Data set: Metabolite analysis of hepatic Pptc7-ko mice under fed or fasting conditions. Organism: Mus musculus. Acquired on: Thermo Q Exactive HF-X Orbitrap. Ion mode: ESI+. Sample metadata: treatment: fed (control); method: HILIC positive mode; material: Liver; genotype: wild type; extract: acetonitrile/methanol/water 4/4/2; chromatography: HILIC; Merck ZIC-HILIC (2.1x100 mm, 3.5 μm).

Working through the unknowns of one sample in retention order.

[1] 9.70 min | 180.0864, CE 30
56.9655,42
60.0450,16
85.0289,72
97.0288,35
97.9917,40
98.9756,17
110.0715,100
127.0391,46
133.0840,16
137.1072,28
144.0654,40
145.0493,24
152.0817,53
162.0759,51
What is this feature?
Tentative composition C6H14NO5+. The spectrum may be mixed.

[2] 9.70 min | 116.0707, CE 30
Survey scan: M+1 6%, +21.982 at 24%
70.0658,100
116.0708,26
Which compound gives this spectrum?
[M+H]+ of C5H9NO2: Proline, O=C(O)C1CCCN1. Class: Carboxylic acids and derivatives. This scan alone may not settle the call.
Assigned peaks: 70.0658 C4H8N+ pyrrolinium (proline/pyrrolidine immonium); 116.0708 C5H10NO2+ precursor
Structure candidates for C5H9NO2 [M+H]+, most likely first: Proline, O=C(O)C1CCCN1, p=0.90; not listed, p=0.10

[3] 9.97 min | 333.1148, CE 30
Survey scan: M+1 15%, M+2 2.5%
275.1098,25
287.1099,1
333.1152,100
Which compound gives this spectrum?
Tentative composition C12H22NaO9+.
Assigned peaks: 275.1098 C10H20NaO7+ (C2H2O2 lost); 287.1099 C11H20NaO7+ (CH2O2 lost); 333.1152 C12H22NaO9+ precursor

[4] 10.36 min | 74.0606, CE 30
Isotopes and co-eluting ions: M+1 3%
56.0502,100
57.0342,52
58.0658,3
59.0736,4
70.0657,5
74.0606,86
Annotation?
Tentative composition C3H8NO+.
Assigned peaks: 56.0502 C3H6N+ (H2O lost); 57.0342 C3H5O+ (NH3 lost); 74.0606 C3H8NO+ precursor
Structure candidates for C3H7NO [M+H]+, most likely first: 2-aminoprop-2-en-1-ol, C=C(N)CO, p=0.09; N-Methylacetamide, CNC(C)=O, p=0.08; Propanamide, CCC(N)=O, p=0.07; Aminoacetone, CC(=O)CN, p=0.06; 3-aminoprop-2-en-1-ol, NC=CCO, p=0.06; not listed, p=0.64

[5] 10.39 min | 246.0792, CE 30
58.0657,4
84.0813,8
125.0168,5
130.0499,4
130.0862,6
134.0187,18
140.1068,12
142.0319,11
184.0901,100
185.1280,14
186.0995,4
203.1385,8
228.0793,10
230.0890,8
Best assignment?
Fragments with one fitting formula: 140.1068 C8H14NO+, 130.0862 C6H12NO2+, 84.0813 C5H10N+. No confident formula. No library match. The spectrum may be mixed.

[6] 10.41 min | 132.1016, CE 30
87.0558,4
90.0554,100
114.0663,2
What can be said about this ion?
C6H14NO2+; most likely C6H13NO2 as [M+H]+. No structure assigned. The spectrum may be mixed.
Assigned peaks: 90.0554 C3H8NO2+ (C3H6 lost)

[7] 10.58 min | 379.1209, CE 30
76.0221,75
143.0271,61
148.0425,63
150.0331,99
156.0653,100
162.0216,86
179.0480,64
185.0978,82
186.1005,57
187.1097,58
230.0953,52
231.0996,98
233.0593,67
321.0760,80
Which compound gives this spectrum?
Fragments with one fitting formula: 156.0653 C7H10NO3+. No confident formula. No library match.

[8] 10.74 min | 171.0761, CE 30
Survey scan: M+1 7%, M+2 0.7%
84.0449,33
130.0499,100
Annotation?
Composition C7H11N2O3+; not identified further.
Assigned peaks: 84.0449 C4H6NO+ (C3H5NO2 lost); 130.0499 C5H8NO3+ (C2H3N lost)

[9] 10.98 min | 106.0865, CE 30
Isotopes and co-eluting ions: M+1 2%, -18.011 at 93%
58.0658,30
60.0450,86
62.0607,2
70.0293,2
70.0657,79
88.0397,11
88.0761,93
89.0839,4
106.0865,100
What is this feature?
Likely Diethanolamine, OCCNCCO or a close isomer (C4H11NO2, [M+H]+).
Assigned peaks: 58.0658 C3H8N+ (CH4O2 lost); 60.0450 C2H6NO+ (C2H6O lost); 70.0657 C4H8N+ (2 H2O lost); 88.0761 C4H10NO+ (H2O lost); 106.0865 C4H12NO2+ precursor
Structure candidates for C4H11NO2 [M+H]+, most likely first: Diethanolamine, OCCNCCO, p=0.44; not listed, p=0.56

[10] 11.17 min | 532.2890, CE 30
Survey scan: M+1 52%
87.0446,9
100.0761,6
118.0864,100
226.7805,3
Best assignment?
Fragments with one fitting formula: 118.0864 C5H12NO2+, 100.0761 C5H10NO+, 87.0446 C4H7O2+. Candidate ion formulas, none certain: C29H42NO8+ (score 0.50, explains 54%). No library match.

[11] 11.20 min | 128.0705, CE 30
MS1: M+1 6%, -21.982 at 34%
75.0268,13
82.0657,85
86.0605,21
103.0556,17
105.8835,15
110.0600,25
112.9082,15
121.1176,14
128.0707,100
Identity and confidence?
Composition C6H10NO2+; not identified further. This scan alone may not settle the call.
Assigned peaks: 82.0657 C5H8N+ (CH2O2 lost); 86.0605 C4H8NO+ (C2H2O lost); 110.0600 C6H8NO+ (H2O lost); 128.0707 C6H10NO2+ precursor
Structure candidates for C6H9NO2 [M+H]+, most likely first: 2,3,4,5-tetrahydropyridine-2-carboxylic acid, O=C(O)C1CCCC=N1, p=0.11; 4-Methylene-proline, C=C1CNC(C(=O)O)C1, p=0.10; Baikiain, O=C(O)C1CC=CCN1, p=0.04; not listed, p=0.75

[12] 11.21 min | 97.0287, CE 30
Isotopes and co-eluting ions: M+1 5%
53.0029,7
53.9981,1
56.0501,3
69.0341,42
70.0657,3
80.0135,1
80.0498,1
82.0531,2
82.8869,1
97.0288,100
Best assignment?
Losses from the precursor: CO to 69.0341. No confident formula. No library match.

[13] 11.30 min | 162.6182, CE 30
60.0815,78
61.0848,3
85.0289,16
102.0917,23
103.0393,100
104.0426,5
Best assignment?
No confident formula. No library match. The spectrum may be mixed.

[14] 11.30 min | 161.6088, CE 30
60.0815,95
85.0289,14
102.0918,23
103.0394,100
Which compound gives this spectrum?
No confident formula. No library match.

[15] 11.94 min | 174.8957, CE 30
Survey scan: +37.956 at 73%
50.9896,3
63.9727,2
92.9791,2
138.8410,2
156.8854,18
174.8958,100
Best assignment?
Reads as inorganic or metal-containing ion.

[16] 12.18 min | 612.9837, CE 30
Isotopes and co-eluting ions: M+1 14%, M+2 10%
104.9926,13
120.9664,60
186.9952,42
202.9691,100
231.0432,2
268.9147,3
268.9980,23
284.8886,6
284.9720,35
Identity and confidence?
Reads as inorganic or metal-containing ion.

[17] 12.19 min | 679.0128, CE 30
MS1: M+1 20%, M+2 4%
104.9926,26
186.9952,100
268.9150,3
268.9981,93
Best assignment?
Candidate ion formulas, none certain: C21H21N4O16P2S+ (score 0.12, explains 100%). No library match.

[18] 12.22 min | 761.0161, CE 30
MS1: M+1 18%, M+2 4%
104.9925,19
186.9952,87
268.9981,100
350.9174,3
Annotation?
Probably not a sample metabolite as such: salt cluster ion, C18H27O18Na10+.

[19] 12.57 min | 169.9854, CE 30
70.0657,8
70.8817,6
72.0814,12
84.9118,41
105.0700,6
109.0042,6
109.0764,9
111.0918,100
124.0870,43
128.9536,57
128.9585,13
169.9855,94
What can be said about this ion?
No confident formula. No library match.

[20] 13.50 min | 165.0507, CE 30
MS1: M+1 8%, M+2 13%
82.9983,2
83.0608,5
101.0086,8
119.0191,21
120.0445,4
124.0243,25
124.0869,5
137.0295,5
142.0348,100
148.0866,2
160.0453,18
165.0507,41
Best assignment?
Probably not a sample metabolite as such: magnesium adduct ion, MgC6H9N2O2+.

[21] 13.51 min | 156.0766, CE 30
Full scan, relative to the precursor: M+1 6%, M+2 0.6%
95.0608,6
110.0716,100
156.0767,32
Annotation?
Likely histidine, NC(Cc1c[nH]cn1)C(=O)O (C6H9N3O2, [M+H]+). Class: Carboxylic acids and derivatives.
Assigned peaks: 95.0608 C5H7N2+ (CH3NO2 lost); 110.0716 C5H8N3+ histidine immonium; 156.0767 C6H10N3O2+ precursor
Structure candidates for C6H9N3O2 [M+H]+, most likely first: histidine, NC(Cc1c[nH]cn1)C(=O)O, p=0.73; not listed, p=0.27

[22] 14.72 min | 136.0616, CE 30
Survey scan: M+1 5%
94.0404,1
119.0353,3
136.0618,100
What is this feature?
Composition C5H6N5+; not identified further. May be an in-source fragment.
Assigned peaks: 94.0404 C4H4N3+ (CH2N2 lost); 119.0353 C5H3N4+ (NH3 lost); 136.0618 C5H6N5+ precursor

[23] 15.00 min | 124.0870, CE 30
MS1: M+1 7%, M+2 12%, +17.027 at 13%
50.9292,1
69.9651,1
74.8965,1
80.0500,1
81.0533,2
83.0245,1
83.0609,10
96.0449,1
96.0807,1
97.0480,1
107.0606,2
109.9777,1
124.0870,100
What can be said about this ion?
Composition C6H10N3+; not identified further. This scan alone may not settle the call.
Assigned peaks: 80.0500 C5H6N+ (CH4N2 lost); 83.0609 C4H7N2+ (C2H3N lost); 107.0606 C6H7N2+ (NH3 lost); 124.0870 C6H10N3+ precursor

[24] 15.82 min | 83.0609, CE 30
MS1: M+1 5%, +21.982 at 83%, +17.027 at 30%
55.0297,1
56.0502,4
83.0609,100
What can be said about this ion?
Tentative composition C4H7N2+. Class: Azoles.
Assigned peaks: 55.0297 C2H3N2+ (C2H4 lost); 56.0502 C3H6N+ (HCN lost); 83.0609 C4H7N2+ precursor
Structure candidates for C4H6N2 [M+H]+, most likely first: Fomepizole, Cc1cn[nH]c1, p=0.32; 4-methylimidazole, Cc1cnc[nH]1, p=0.12; 1-Methylimidazole, Cn1ccnc1, p=0.04; 2-Methylimidazole, Cc1ncc[nH]1, p=0.04; not listed, p=0.48

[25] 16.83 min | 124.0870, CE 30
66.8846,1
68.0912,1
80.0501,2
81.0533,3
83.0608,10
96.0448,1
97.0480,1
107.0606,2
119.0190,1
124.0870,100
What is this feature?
Tentative composition C6H10N3+. The spectrum may be mixed.
Assigned peaks: 80.0501 C5H6N+ (CH4N2 lost); 83.0608 C4H7N2+ (C2H3N lost); 107.0606 C6H7N2+ (NH3 lost); 124.0870 C6H10N3+ precursor

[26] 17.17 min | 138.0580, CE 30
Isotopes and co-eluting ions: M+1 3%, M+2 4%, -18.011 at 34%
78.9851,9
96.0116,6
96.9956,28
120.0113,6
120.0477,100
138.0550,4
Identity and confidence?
Losses from the precursor: H2O to 120.0477. Candidate ion formulas, none certain: C4H12NO2S+ (score 0.86, explains 60%). If right, neutral C4H11NO2S, [M+H]+. If C4H12NO2S+: assigned ions: 120.0477 C4H10NOS+, 96.0116 CH6NO2S+, 78.9851 CH3O2S+. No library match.

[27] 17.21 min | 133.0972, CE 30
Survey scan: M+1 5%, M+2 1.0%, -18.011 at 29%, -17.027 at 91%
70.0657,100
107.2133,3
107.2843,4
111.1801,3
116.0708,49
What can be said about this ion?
Likely Ornithine, NCCCC(N)C(=O)O (C5H12N2O2, [M+H]+).
Assigned peaks: 70.0657 C4H8N+ (CH5NO2 lost); 116.0708 C5H10NO2+ (NH3 lost)
Structure candidates for C5H12N2O2 [M+H]+, most likely first: Ornithine, NCCCC(N)C(=O)O, p=0.83; not listed, p=0.17

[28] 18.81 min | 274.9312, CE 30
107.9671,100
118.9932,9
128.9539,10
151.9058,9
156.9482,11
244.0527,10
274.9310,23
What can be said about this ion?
Reads as inorganic or metal-containing ion.

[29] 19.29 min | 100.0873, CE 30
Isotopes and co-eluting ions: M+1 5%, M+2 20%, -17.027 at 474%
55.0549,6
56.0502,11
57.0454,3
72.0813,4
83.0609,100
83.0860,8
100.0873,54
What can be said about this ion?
Losses from the precursor: NH3 to 83.0609. Fragments with one fitting formula: 83.0860 C6H11+, 83.0609 C4H7N2+. No confident formula. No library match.
